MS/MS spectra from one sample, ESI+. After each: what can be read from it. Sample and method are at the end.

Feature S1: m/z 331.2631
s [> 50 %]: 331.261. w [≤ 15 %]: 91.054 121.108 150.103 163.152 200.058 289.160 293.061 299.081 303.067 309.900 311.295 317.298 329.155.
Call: Ion formula probably C20H36NaO2+. Another ion of the same compound would help confirm this. It comes off at 11.8 min.

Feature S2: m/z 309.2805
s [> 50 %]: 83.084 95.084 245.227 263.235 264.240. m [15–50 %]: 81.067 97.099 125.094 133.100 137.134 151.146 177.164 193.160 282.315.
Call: Unassigned. It comes off at 11.8 min.

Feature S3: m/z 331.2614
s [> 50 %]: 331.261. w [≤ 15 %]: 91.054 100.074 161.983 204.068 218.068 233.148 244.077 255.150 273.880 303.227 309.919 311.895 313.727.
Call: Composition C20H36NaO2+; not identified further. Another ion of the same compound would help confirm this. It comes off at 11.8 min.

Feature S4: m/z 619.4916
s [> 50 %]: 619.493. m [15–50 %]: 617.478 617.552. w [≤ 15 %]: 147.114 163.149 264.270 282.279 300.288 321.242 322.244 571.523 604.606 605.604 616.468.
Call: Ion formula probably C36H68NaO6+. A better scan would help confirm this. It comes off at 11.8 min.

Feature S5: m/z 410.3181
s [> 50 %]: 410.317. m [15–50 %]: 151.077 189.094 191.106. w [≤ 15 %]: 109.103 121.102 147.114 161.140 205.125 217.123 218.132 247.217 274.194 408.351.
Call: Fragments with one fitting formula: 161.140 C6H17N4O+, 121.102 C9H13+. It comes off at 11.8 min.

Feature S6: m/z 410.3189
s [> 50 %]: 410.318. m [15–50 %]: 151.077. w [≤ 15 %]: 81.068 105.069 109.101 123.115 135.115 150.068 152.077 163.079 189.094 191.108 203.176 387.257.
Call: Fragments with one fitting formula: 109.101 C8H13+, 105.069 C8H9+. It comes off at 11.8 min.

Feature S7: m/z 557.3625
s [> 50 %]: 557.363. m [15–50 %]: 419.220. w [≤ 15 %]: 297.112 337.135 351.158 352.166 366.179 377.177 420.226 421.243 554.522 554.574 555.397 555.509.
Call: No confident match or formula. It comes off at 11.9 min.

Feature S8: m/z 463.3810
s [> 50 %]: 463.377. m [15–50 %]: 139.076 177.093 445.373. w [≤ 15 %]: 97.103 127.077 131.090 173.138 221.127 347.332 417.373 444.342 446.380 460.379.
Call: Composition C29H51O4+; not identified further. A better scan would help confirm this. It comes off at 11.9 min.

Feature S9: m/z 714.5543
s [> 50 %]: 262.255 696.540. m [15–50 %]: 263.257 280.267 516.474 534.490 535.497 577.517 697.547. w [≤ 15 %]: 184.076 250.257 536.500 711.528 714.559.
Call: Composition C40H76NO9+; not identified further. It comes off at 11.9 min.

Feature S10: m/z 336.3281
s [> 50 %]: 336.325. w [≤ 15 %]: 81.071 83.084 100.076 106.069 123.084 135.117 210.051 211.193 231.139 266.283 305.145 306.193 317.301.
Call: Ion formula probably C22H42NO+. A better scan would help confirm this. It comes off at 12.0 min.

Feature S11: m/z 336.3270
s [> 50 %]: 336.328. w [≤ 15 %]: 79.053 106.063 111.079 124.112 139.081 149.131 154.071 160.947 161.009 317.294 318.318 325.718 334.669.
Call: Fragments with one fitting formula: 124.112 C8H14N+. It comes off at 12.0 min.

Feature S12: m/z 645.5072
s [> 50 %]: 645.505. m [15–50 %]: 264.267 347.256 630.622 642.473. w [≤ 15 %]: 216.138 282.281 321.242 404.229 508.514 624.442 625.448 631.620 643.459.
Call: Ion formula probably C38H70NaO6+. A better scan would help confirm this. It comes off at 12.0 min.

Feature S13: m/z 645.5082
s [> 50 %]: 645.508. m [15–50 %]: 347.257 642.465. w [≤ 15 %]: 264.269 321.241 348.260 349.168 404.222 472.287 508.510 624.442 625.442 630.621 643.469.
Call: Ion formula probably C38H70NaO6+. A better scan would help confirm this. It comes off at 12.0 min.

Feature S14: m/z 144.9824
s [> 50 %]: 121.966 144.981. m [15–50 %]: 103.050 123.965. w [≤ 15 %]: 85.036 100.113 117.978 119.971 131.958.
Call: Reads as inorganic or metal-containing ion. It comes off at 12.0 min.

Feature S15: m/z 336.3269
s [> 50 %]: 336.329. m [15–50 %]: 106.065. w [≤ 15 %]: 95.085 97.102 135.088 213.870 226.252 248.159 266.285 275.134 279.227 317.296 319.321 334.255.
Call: Candidate ion formulas, none certain: C22H42NO+, score 0.87. The first would be C22H41NO as [M+H]+. Assuming C22H42NO+: main product ions: 266.285 C18H36N+, 226.252 C15H32N+, 106.065 C7H8N+, 97.102 C7H13+, 95.085 C7H11+. It comes off at 12.0 min.

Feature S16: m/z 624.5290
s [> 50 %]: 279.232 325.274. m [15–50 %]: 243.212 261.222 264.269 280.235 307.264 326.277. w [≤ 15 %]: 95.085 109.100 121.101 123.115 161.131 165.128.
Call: Fragments with one fitting formula: 165.128 C11H17O+, 121.101 C9H13+, 95.085 C7H11+. It comes off at 12.0 min.

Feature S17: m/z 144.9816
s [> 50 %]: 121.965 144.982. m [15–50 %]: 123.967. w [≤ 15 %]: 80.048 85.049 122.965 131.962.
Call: Reads as inorganic or metal-containing ion. It comes off at 12.1 min.

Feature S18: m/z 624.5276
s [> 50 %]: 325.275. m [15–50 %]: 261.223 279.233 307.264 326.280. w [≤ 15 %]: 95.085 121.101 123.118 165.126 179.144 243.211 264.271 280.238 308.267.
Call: Fragments with one fitting formula: 121.101 C9H13+. It comes off at 12.1 min.

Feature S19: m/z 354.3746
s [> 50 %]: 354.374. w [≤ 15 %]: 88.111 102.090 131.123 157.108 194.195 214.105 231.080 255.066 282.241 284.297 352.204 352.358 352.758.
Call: Ion formula probably C23H48NO+. A better scan would help confirm this. It comes off at 12.1 min.

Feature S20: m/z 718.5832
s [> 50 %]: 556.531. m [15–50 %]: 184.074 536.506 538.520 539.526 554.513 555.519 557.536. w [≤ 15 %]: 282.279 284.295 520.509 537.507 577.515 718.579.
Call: Likely formula C40H79NO9 ([M+H]+, ion C40H80NO9+). It comes off at 12.1 min.
Fragment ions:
282.279 = C18H36NO+
284.295 = C18H38NO+
520.509 = C34H66NO2+
538.520 = C34H68NO3+
554.513 = C34H68NO4+
556.531 = C34H70NO4+
718.579 = C40H80NO9+ (precursor)

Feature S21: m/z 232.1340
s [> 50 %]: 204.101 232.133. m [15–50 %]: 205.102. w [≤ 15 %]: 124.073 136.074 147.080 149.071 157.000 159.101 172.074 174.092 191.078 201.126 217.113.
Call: Ion formula probably C14H18NO2+. It comes off at 12.1 min.

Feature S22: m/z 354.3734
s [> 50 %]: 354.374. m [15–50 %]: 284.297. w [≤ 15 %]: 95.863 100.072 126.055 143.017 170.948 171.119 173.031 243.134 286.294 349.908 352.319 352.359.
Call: Ion formula probably C23H48NO+. A better scan would help confirm this. It comes off at 12.1 min.

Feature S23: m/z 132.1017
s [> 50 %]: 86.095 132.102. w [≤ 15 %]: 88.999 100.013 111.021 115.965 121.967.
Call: Ion formula probably C6H14NO2+. A better scan would help confirm this. It comes off at 12.1 min.

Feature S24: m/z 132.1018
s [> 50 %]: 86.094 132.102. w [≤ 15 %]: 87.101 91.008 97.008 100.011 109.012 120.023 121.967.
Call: Composition C6H14NO2+; not identified further. A better scan would help confirm this. It comes off at 12.2 min.

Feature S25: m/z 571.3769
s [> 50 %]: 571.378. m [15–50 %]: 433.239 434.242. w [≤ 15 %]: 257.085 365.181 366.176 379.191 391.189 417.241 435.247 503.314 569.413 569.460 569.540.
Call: Ion formula probably C36H52NaO4+. It comes off at 12.2 min.

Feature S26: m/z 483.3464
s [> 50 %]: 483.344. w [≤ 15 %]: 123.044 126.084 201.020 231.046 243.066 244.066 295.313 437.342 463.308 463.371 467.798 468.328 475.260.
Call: Ion formula probably C31H47O4+. A better scan would help confirm this. It comes off at 12.2 min.

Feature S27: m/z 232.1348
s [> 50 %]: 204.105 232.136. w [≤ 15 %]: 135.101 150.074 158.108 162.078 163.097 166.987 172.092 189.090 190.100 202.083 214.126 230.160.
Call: No confident match or formula. It comes off at 12.2 min.

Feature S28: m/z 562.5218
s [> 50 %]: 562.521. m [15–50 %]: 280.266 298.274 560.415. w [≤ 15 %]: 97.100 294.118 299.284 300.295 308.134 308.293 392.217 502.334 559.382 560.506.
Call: Ion formula probably C36H68NO3+. It comes off at 12.2 min.

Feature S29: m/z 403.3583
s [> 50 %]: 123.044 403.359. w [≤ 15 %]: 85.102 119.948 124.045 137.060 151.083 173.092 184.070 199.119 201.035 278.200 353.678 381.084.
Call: Likely formula C27H46O2 ([M+H]+, ion C27H47O2+). It comes off at 12.3 min.
Fragment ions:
123.044 = C7H7O2+
137.060 = C8H9O2+
403.359 = C27H47O2+ (precursor)

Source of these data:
Species: Mus musculus
Instrument: maXis
This injection: antibiotics: none; method: reverse phase C18, ESI positive, maXis Impact HD; material: feces; treatment: normal chow diet; strain: C57Bl/6; extract: ethanol-water (9:1); health: no IgA; genotype: Iga knockout; time: 6 months
Data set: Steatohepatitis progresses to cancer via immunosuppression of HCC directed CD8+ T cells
